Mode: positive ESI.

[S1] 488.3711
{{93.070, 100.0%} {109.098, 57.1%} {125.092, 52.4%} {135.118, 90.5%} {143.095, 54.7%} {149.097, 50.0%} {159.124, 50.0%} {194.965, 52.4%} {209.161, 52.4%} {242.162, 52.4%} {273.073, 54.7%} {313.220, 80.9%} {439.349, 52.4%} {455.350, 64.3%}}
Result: Best ion formula, uncertain: C30H50NO4+. Elutes at 6.9 min.

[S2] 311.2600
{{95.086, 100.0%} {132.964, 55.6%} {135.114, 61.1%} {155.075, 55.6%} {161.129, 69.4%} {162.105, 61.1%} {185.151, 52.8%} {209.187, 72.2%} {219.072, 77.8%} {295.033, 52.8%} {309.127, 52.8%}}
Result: Best ion formula, uncertain: C19H35O3+. A better scan would help confirm this. Elutes at 7.0 min.

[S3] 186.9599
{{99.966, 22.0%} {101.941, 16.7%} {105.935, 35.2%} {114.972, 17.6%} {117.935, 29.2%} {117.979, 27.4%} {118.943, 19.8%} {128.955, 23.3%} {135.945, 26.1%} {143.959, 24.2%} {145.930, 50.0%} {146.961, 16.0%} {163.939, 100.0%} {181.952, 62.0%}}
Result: Likely inorganic or metal-containing ion. Elutes at 10.0 min.

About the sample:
Organism: Homo sapiens
Instrument: maXis
Material: skin swab
Title: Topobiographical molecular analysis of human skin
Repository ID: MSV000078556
